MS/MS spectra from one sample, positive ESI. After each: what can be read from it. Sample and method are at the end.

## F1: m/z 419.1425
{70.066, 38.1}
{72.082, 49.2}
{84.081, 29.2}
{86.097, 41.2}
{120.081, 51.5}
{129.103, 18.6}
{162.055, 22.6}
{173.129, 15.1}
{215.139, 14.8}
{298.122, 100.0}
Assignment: Low-mass fragments fit 120.081 C8H10N+, 86.097 C5H12N+, 84.081 C5H10N+, 72.082 C4H10N+, 70.066 C4H8N+. Often a marker: 120.081 (phenylalanine immonium), 86.097 (leucine or isoleucine immonium), 84.081 (lysine or pipecolate immonium); isomers are possible. Elutes at 8.9 min.

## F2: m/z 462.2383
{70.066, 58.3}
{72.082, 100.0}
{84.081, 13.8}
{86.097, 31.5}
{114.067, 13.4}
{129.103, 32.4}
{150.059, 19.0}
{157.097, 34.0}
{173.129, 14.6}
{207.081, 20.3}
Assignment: Low-mass fragments fit 86.097 C5H12N+, 84.081 C5H10N+, 72.082 C4H10N+, 70.066 C4H8N+. Often a marker: 86.097 (leucine or isoleucine immonium), 70.066 (proline immonium); isomers are possible. Tentative formulas, best first: C27H32N3O4+ 0.26. Elutes at 8.9 min.

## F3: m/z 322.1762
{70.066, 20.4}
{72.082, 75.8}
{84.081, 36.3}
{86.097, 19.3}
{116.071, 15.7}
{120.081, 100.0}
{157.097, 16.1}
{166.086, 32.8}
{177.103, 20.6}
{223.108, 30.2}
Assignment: Likely formula C16H23N3O4 ([M+H]+, ion C16H24N3O4+). Elutes at 9.0 min.
Possible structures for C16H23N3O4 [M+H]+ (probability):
  Val-Gly-Phe, CC(C)C(N)C(=O)NCC(=O)NC(Cc1ccccc1)C(=O)O (0.19)
  Gly-Phe-Val, CC(C)C(NC(=O)C(Cc1ccccc1)NC(=O)CN)C(=O)O (0.05)
  Phe-Gly-Val, CC(C)C(NC(=O)CNC(=O)C(N)Cc1ccccc1)C(=O)O (0.04)
  CCCC(NC(=O)CNC(=O)C(N)Cc1ccccc1)C(=O)O (in silico) (0.03)
  other (0.69)
Peak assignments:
  70.066 C4H8N+
  72.082 C4H10N+
  84.081 C5H10N+
  86.097 C5H12N+
  116.071 C5H10NO2+
  120.081 C8H10N+
  157.097 C7H13N2O2+ (loss of C9H11NO2)
  166.086 C9H12NO2+ (loss of C7H12N2O2)
  177.103 C10H13N2O+ (loss of C6H11NO3)
  223.108 C11H15N2O3+ (loss of C5H9NO)

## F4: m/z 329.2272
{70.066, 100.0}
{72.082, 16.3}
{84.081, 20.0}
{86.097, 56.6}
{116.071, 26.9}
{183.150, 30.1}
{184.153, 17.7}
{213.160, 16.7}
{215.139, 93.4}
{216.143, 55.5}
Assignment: Low-mass fragments fit 116.071 C5H10NO2+, 86.097 C5H12N+, 84.081 C5H10N+, 72.082 C4H10N+, 70.066 C4H8N+. Often a marker: 86.097 (leucine or isoleucine immonium), 84.081 (lysine or pipecolate immonium), 70.066 (proline immonium); isomers are possible. Elutes at 8.8 min.

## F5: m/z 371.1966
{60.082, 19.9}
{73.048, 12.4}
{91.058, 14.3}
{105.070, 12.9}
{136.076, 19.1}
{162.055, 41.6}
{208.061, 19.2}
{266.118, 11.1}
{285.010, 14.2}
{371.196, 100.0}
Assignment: Likely formula C21H27N2O4 ([M]+, ion C21H27N2O4+). Elutes at 8.9 min.
Possible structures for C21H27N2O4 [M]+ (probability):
  C[N+](C)(C)C(Cc1ccccc1)C(=O)NC(Cc1ccc(O)cc1)C(=O)O (in silico) (0.21)
  other (0.79)
Peak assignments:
  60.082 C3H10N+
  105.070 C8H9+
  136.076 C8H10NO+
  162.055 C9H8NO2+
  208.061 C10H10NO4+ (loss of C11H17N)
  266.118 C17H16NO2+ (loss of C4H11NO2)
  371.196 C21H27N2O4+ precursor

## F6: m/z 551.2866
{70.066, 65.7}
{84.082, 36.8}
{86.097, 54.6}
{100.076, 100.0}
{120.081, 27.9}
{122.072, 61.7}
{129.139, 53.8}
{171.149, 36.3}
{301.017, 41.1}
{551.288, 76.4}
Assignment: Low-mass fragments fit 129.139 C7H17N2+, 120.081 C8H10N+, 100.076 C5H10NO+, 86.097 C5H12N+, 84.082 C5H10N+, 70.066 C4H8N+. Often a marker: 120.081 (phenylalanine immonium), 86.097 (leucine or isoleucine immonium), 84.082 (lysine or pipecolate immonium); isomers are possible. Elutes at 8.9 min.

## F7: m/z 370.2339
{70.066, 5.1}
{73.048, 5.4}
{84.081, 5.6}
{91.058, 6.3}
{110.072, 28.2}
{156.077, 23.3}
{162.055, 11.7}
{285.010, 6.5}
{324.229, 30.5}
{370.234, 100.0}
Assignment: Tentative composition C18H32N3O5+. This scan alone may not settle the call. Elutes at 8.9 min.
Peak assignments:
  70.066 C4H8N+
  84.081 C5H10N+
  110.072 C5H8N3+
  156.077 C6H10N3O2+
  162.055 C9H8NO2+
  324.229 C17H30N3O3+ (loss of CH2O2)
  370.234 C18H32N3O5+ precursor

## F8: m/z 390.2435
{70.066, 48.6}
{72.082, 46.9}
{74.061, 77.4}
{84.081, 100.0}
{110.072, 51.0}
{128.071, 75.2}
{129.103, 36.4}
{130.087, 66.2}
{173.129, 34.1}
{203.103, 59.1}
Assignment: Likely formula C17H32N4O6 ([M+H]+, ion C17H33N4O6+). Likely class: Polypeptides. The selected precursor is its M+1 isotope peak. Elutes at 8.9 min.

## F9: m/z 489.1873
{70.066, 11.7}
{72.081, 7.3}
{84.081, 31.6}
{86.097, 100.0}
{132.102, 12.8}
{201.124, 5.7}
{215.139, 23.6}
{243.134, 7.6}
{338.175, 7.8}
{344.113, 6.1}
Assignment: Low-mass fragments fit 86.097 C5H12N+, 84.081 C5H10N+, 72.081 C4H10N+, 70.066 C4H8N+. Often a marker: 86.097 (leucine or isoleucine immonium), 84.081 (lysine or pipecolate immonium); isomers are possible. Tentative formulas, best first: C24H29N2O9+ 0.20. Elutes at 8.9 min.

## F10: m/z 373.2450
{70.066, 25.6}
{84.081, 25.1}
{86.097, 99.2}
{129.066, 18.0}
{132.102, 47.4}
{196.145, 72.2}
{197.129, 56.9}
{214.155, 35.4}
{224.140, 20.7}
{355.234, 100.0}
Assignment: [M+H]+ of C17H32N4O5; a weak lead is Gln-Leu-Ile, CCC(C)C(NC(=O)C(CC(C)C)NC(=O)C(N)CCC(N)=O)C(=O)O or something close to it. Elutes at 8.9 min.
Possible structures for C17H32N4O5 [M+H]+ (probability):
  Gln-Ile-Leu, CCC(C)C(NC(=O)C(N)CCC(N)=O)C(=O)NC(CC(C)C)C(=O)O (0.08)
  Gln-Leu-Ile, CCC(C)C(NC(=O)C(CC(C)C)NC(=O)C(N)CCC(N)=O)C(=O)O (0.05)
  Gln-Leu-Leu, CC(C)CC(NC(=O)C(CC(C)C)NC(=O)C(N)CCC(N)=O)C(=O)O (0.05)
  other (0.82)
Peak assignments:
  70.066 C4H8N+
  84.081 C5H10N+
  86.097 C5H12N+
  129.066 C5H9N2O2+
  132.102 C6H14NO2+
  196.145 C10H18N3O+ (loss of C7H15NO4)
  197.129 C10H17N2O2+ (loss of C7H16N2O3)
  214.155 C10H20N3O2+ (loss of C7H13NO3)
  224.140 C11H18N3O2+ (loss of C6H15NO3)
  355.234 C17H31N4O4+ (loss of H2O)

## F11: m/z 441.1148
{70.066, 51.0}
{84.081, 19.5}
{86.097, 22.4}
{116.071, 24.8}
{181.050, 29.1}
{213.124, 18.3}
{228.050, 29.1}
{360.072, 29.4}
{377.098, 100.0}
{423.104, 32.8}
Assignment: Neutral losses: H2O to 423.104, CH2O2 + H2O to 377.098. Low-mass fragments fit 116.071 C5H10NO2+, 86.097 C5H12N+, 84.081 C5H10N+, 70.066 C4H8N+. Often a marker: 86.097 (leucine or isoleucine immonium), 84.081 (lysine or pipecolate immonium), 70.066 (proline immonium); isomers are possible. Elutes at 8.8 min.

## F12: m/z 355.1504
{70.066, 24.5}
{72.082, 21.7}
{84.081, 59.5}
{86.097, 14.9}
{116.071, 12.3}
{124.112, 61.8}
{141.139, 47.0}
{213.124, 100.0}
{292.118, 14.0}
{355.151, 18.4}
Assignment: Tentative composition C16H23N2O7+. This ion alone may not settle the call. Elutes at 8.9 min.
Peak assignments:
  70.066 C4H8N+
  72.082 C4H10N+
  84.081 C5H10N+
  86.097 C5H12N+
  116.071 C5H10NO2+
  124.112 C8H14N+
  141.139 C8H17N2+
  213.124 C10H17N2O3+ (loss of C6H6O4)
  292.118 C15H18NO5+ (loss of CH5NO2)
  355.151 C16H23N2O7+ precursor

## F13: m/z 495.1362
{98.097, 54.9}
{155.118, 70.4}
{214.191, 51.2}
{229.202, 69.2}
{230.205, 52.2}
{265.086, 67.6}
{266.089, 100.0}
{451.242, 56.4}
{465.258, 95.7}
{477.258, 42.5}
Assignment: Low-mass fragments fit 98.097 C6H12N+. Elutes at 9.0 min.

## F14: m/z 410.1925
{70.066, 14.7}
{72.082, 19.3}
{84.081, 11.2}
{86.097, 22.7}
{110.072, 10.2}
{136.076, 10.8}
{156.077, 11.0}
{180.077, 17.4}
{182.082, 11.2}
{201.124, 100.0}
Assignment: [M+H]+ of C19H27N3O7; a weak lead is Asp-Ile-Tyr, CCC(C)C(NC(=O)C(N)CC(=O)O)C(=O)NC(Cc1ccc(O)cc1)C(=O)O or something close to it. Likely class: Polypeptides. Elutes at 9.0 min.
Possible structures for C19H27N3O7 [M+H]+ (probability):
  Asp-Ile-Tyr, CCC(C)C(NC(=O)C(N)CC(=O)O)C(=O)NC(Cc1ccc(O)cc1)C(=O)O (0.32)
  Asp-Leu-Tyr, CC(C)CC(NC(=O)C(N)CC(=O)O)C(=O)NC(Cc1ccc(O)cc1)C(=O)O (0.08)
  other (0.60)
Peak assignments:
  70.066 C4H8N+
  72.082 C4H10N+
  84.081 C5H10N+
  86.097 C5H12N+
  110.072 C5H8N3+
  136.076 C8H10NO+
  156.077 C6H10N3O2+
  180.077 C8H10N3O2+
  182.082 C9H12NO3+
  201.124 C9H17N2O3+

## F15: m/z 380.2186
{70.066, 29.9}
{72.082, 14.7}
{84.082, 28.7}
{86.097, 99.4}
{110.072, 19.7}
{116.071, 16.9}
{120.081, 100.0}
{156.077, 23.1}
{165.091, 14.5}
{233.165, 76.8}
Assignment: [M+H]+ of C19H29N3O5; a weak lead is Leu-Phe-Thr, CC(C)CC(N)C(=O)NC(Cc1ccccc1)C(=O)NC(C(=O)O)C(C)O or something close to it. Elutes at 8.8 min.
Possible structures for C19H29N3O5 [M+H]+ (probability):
  Ile-Phe-Thr, CCC(C)C(N)C(=O)NC(Cc1ccccc1)C(=O)NC(C(=O)O)C(C)O (0.11)
  Leu-Phe-Thr, CC(C)CC(N)C(=O)NC(Cc1ccccc1)C(=O)NC(C(=O)O)C(C)O (0.10)
  other (0.79)
Peak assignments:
  70.066 C4H8N+
  72.082 C4H10N+
  84.082 C5H10N+
  86.097 C5H12N+
  110.072 C5H8N3+
  116.071 C5H10NO2+
  120.081 C8H10N+
  156.077 C6H10N3O2+
  165.091 C10H13O2+
  233.165 C14H21N2O+ (loss of C5H9NO4)

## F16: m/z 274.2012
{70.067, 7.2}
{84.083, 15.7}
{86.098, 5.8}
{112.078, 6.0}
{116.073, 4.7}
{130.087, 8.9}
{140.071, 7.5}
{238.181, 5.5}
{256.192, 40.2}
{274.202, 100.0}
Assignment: Likely formula C14H27NO4 ([M+H]+, ion C14H28NO4+). This scan alone may not settle the call. Elutes at 8.9 min.
Possible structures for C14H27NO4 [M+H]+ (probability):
  2-(nonylamino)pentanedioic acid, CCCCCCCCCNC(CCC(=O)O)C(=O)O (0.10)
  other (0.90)
Peak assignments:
  130.087 C6H12NO2+ (loss of C8H16O2)
  140.071 C7H10NO2+ (loss of C7H18O2)
  238.181 C14H24NO2+ (loss of 2 H2O)
  256.192 C14H26NO3+ (loss of H2O)
  274.202 C14H28NO4+ precursor

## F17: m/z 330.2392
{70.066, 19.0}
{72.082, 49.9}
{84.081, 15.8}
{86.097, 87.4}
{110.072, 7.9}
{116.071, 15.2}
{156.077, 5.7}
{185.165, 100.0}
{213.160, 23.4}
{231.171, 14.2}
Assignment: Likely formula C16H31N3O4 ([M+H]+, ion C16H32N3O4+). Elutes at 8.9 min.
Possible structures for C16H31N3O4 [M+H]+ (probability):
  Leu-Val-Val, CC(C)CC(N)C(=O)NC(C(=O)NC(C(=O)O)C(C)C)C(C)C (0.11)
  Ile-Val-Val, CCC(C)C(N)C(=O)NC(C(=O)NC(C(=O)O)C(C)C)C(C)C (0.05)
  Val-Ile-Val, CCC(C)C(NC(=O)C(N)C(C)C)C(=O)NC(C(=O)O)C(C)C (0.05)
  Val-Leu-Val, CC(C)CC(NC(=O)C(N)C(C)C)C(=O)NC(C(=O)O)C(C)C (0.03)
  other (0.76)
Peak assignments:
  70.066 C4H8N+
  72.082 C4H10N+
  84.081 C5H10N+
  86.097 C5H12N+
  110.072 C5H8N3+
  116.071 C5H10NO2+
  156.077 C6H10N3O2+ (loss of C10H22O2)
  185.165 C10H21N2O+ (loss of C6H11NO3)
  213.160 C11H21N2O2+ (loss of C5H11NO2)
  231.171 C11H23N2O3+ (loss of C5H9NO)

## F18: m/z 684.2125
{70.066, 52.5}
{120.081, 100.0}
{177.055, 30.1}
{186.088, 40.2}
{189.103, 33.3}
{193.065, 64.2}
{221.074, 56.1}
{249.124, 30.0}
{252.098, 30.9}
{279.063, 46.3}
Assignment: Likely formula C27H37N7O10S2 ([M+H]+, ion C27H38N7O10S2+). Elutes at 8.8 min.
Possible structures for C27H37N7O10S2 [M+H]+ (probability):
  CC1NC(=O)C(CC(N)=O)NC(=O)C(CCC(=O)O)NC(=O)C(Cc2ccccc2)NC(=O)C(N)CSSCC(C(=O)O)NC1=O (in silico) (0.13)
  other (0.87)
Peak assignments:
  70.066 C4H8N+
  120.081 C8H10N+
  177.055 C10H9O3+
  186.088 C7H12N3O3+
  189.103 C11H13N2O+
  221.074 C11H13N2OS+
  249.124 C13H17N2O3+
  252.098 C11H14N3O4+

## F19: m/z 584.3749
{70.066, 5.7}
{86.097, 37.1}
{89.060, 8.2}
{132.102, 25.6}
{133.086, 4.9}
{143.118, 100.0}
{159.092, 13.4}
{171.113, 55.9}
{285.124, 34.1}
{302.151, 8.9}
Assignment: Low-mass fragments fit 159.092 C10H11N2+, 89.060 C4H9O2+, 86.097 C5H12N+, 70.066 C4H8N+. Often a marker: 86.097 (leucine or isoleucine immonium); isomers are possible. Elutes at 9.0 min.

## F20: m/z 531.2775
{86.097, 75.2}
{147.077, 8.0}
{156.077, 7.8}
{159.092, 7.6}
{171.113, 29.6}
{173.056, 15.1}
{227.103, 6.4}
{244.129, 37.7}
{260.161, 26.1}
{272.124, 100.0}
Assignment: Likely formula C22H38N6O9 ([M+H]+, ion C22H39N6O9+). Elutes at 8.9 min.
Peak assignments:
  86.097 C5H12N+
  147.077 C5H11N2O3+
  156.077 C6H10N3O2+
  159.092 C10H11N2+
  171.113 C8H15N2O2+
  173.056 C6H9N2O4+
  244.129 C10H18N3O4+
  260.161 C11H22N3O4+
  272.124 C11H18N3O5+

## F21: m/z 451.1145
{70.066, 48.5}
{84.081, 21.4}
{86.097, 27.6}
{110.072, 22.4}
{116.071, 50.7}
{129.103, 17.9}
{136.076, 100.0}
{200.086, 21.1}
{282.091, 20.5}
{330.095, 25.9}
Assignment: Tentative composition C16H27N4O5S3+. Elutes at 8.8 min.
Peak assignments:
  70.066 C4H8N+
  84.081 C5H10N+
  86.097 C5H12N+
  110.072 C5H8N3+
  116.071 C5H10NO2+
  129.103 C6H13N2O+
  136.076 C8H10NO+
  200.086 C8H14N3OS+
  282.091 C12H16N3O3S+ (loss of C4H11NO2S2)
  330.095 C13H20N3O3S2+ (loss of C3H7NO2S)

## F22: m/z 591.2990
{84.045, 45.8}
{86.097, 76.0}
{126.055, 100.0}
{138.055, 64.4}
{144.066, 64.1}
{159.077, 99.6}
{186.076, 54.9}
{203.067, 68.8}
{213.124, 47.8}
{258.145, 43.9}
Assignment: Tentative composition C24H43N6O11+. Elutes at 9.0 min.
Possible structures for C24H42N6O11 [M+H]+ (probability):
  CC(=O)NC(CC(=O)NC1OC(CO)C(O)C(O)C1NC(C)=O)C(=O)NC(CC(C)C)C(=O)NC(C(N)=O)C(C)O (0.09)
  CCC(C)C(NC(=O)C(CC(=O)NC1OC(CO)C(O)C(O)C1NC(C)=O)NC(C)=O)C(=O)NC(C(N)=O)C(C)O (0.04)
  other (0.87)
Peak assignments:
  84.045 C4H6NO+
  86.097 C5H12N+
  126.055 C6H8NO2+
  138.055 C7H8NO2+
  144.066 C6H10NO3+
  159.077 C6H11N2O3+
  186.076 C8H12NO4+
  203.067 C7H11N2O5+
  213.124 C10H17N2O3+
  258.145 C11H20N3O4+

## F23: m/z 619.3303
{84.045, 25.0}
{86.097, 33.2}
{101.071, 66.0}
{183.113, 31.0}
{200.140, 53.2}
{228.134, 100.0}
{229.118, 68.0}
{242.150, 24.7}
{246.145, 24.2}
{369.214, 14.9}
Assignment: Low-mass fragments fit 101.071 C4H9N2O+, 86.097 C5H12N+, 84.045 C4H6NO+. Often a marker: 86.097 (leucine or isoleucine immonium), 84.045 (glutamate or glutamine fragment); isomers are possible. Elutes at 8.8 min.

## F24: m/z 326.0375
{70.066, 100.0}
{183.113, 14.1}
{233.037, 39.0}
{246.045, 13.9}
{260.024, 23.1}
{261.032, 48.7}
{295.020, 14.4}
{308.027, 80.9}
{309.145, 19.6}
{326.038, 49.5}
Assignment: [M+H]+ of C11H11N5O3S2, probably Urothion, CSc1c(C(O)CO)sc2nc3nc(N)[nH]c(=O)c3nc12. Likely class: Pteridines and derivatives. Elutes at 8.9 min.
Possible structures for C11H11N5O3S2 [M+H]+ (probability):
  Urothion, CSc1c(C(O)CO)sc2nc3nc(N)[nH]c(=O)c3nc12 (0.74)
  other (0.26)
Peak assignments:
  70.066 C4H8N+
  233.037 C9H7N5OS+•
  246.045 C10H8N5OS+ (loss of CH4O2S)
  260.024 C10H6N5O2S+ (loss of CH6OS)
  261.032 C10H7N5O2S+•
  295.020 C10H9N5O2S2+•
  308.027 C11H10N5O2S2+ (loss of H2O)
  326.038 C11H12N5O3S2+ precursor

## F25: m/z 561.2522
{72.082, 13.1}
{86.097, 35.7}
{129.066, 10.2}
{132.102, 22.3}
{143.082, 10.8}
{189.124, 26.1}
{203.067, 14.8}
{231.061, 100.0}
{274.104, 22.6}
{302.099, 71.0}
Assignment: Low-mass fragments fit 143.082 C6H11N2O2+, 129.066 C5H9N2O2+, 86.097 C5H12N+, 72.082 C4H10N+. Often a marker: 86.097 (leucine or isoleucine immonium); isomers are possible. Elutes at 8.8 min.

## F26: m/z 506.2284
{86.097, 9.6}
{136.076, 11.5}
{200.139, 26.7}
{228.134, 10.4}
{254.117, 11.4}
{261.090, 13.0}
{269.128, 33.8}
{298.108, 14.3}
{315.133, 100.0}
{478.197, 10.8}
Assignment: Neutral losses: C2H4 to 478.197. Low-mass fragments fit 86.097 C5H12N+. Elutes at 9.0 min.

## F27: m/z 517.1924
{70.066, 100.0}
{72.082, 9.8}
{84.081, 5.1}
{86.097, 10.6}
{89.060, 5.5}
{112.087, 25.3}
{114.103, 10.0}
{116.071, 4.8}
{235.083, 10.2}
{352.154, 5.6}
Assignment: Low-mass fragments fit 89.060 C4H9O2+, 86.097 C5H12N+, 84.081 C5H10N+, 72.082 C4H10N+, 70.066 C4H8N+. Often a marker: 70.066 (proline immonium); isomers are possible. Elutes at 9.1 min.

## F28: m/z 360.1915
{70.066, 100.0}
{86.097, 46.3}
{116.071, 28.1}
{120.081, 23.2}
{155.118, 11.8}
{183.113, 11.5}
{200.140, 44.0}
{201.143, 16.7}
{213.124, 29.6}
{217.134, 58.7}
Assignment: [M+H]+ of C19H25N3O4; a weak lead is Phe-Pro-Pro, NC(Cc1ccccc1)C(=O)N1CCCC1C(=O)N1CCCC1C(=O)O or something close to it. Elutes at 9.0 min.
Possible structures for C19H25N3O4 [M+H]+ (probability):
  Phe-Pro-Pro, NC(Cc1ccccc1)C(=O)N1CCCC1C(=O)N1CCCC1C(=O)O (0.68)
  other (0.32)
Peak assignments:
  70.066 C4H8N+
  86.097 C5H12N+
  116.071 C5H10NO2+
  120.081 C8H10N+
  155.118 C8H15N2O+
  183.113 C9H15N2O2+ (loss of C10H11NO2)
  200.140 C9H18N3O2+ (loss of C10H8O2)
  213.124 C10H17N2O3+ (loss of C9H9NO)
  217.134 C13H17N2O+ (loss of C6H9NO3)

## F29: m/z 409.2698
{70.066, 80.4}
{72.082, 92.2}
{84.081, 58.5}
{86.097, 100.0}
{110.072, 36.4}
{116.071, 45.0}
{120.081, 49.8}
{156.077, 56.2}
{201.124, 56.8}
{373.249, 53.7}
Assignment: Likely formula C22H36N2O5 ([M+H]+, ion C22H37N2O5+). Elutes at 9.0 min.
Peak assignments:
  70.066 C4H8N+
  72.082 C4H10N+
  84.081 C5H10N+
  86.097 C5H12N+
  116.071 C5H10NO2+
  120.081 C8H10N+
  201.124 C9H17N2O3+
  373.249 C22H33N2O3+ (loss of 2 H2O)

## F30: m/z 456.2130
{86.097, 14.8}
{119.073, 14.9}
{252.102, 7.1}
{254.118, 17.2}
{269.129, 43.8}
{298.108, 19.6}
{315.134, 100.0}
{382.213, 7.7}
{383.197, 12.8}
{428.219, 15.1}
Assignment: [M+H]+ of C24H29N3O6; a weak lead is Renieramide, CC(C)CC1NC(=O)C(N)Cc2ccc(O)c(c2)Oc2ccc(cc2)CC(C(=O)O)NC1=O or something close to it. Likely class: Carboxylic acids and derivatives. Elutes at 9.0 min.
Possible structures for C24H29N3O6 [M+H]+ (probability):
  Renieramide, CC(C)CC1NC(=O)C(N)Cc2ccc(O)c(c2)Oc2ccc(cc2)CC(C(=O)O)NC1=O (0.33)
  CCC(C)C1NC(=O)C(N)Cc2ccc(O)c(c2)Oc2ccc(cc2)CC(C(=O)O)NC1=O (in silico) (0.07)
  other (0.60)
Peak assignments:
  86.097 C5H12N+
  119.073 C8H9N+•
  252.102 C16H14NO2+
  254.118 C16H16NO2+
  269.129 C16H17N2O2+ (loss of C8H13NO4)
  298.108 C17H16NO4+ (loss of C7H14N2O2)
  315.134 C17H19N2O4+ (loss of C7H11NO2)
  382.213 C22H28N3O3+ (loss of C2H2O3)
  383.197 C22H27N2O4+ (loss of C2H3NO2)
  428.219 C23H30N3O5+ (loss of CO)

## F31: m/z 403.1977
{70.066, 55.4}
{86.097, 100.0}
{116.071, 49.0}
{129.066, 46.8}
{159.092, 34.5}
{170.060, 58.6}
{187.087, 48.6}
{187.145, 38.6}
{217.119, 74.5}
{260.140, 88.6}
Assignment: [M+H]+ of C20H26N4O5; a weak lead is CC(O)C(NC(=O)C(N)Cc1c[nH]c2ccccc12)C(=O)N1CCCC1C(=O)O or something close to it. Elutes at 9.0 min.
Possible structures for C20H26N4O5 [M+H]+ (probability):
  CC(O)C(NC(=O)C(N)Cc1c[nH]c2ccccc12)C(=O)N1CCCC1C(=O)O (0.39)
  CC(O)C(NC(=O)C1CCCN1C(=O)C(N)Cc1c[nH]c2ccccc12)C(=O)O (0.04)
  CC(O)C(NC(=O)C(Cc1c[nH]c2ccccc12)NC(=O)C1CCCN1)C(=O)O (0.04)
  other (0.53)
Peak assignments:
  70.066 C4H8N+
  86.097 C5H12N+
  116.071 C5H10NO2+
  129.066 C5H9N2O2+
  159.092 C10H11N2+
  170.060 C11H8NO+
  187.087 C11H11N2O+
  187.145 C9H19N2O2+
  217.119 C9H17N2O4+ (loss of C11H10N2O)
  260.140 C14H18N3O2+ (loss of C6H9NO3)

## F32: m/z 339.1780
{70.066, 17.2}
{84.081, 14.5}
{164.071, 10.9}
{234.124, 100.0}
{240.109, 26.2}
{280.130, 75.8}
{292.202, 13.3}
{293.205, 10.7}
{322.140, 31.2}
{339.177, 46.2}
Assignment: Low-mass fragments fit 84.081 C5H10N+, 70.066 C4H8N+. Often a marker: 70.066 (proline immonium); isomers are possible. Elutes at 8.8 min.

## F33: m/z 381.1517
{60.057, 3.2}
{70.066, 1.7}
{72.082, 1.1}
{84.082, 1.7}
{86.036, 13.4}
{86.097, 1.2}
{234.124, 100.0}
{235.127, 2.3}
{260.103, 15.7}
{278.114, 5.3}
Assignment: Unassigned. Elutes at 9.0 min.

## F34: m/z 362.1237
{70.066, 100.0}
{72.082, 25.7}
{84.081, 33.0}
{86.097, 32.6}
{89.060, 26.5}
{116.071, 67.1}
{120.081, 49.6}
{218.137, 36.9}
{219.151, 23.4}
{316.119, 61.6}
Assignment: Likely formula C18H19NO7 ([M+H]+, ion C18H20NO7+). Elutes at 9.0 min.
Possible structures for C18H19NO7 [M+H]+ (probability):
  O=C(O)C(Cc1ccc(O)cc1)NC(Cc1ccc(O)c(O)c1)C(=O)O (0.14)
  other (0.86)
Peak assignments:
  70.066 C4H8N+
  72.082 C4H10N+
  84.081 C5H10N+
  86.097 C5H12N+
  89.060 C4H9O2+
  116.071 C5H10NO2+
  120.081 C8H10N+
  316.119 C17H18NO5+ (loss of CH2O2)

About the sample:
Source: Mus musculus
MS platform: Q-Exactive
Study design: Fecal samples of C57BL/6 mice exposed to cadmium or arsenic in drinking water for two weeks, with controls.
Material: feces
Method: nanoLC Q-Exactive positive DDA
Strain: C57BL/6
Time: 2 weeks exposure
Medium: drinking water
Dataset: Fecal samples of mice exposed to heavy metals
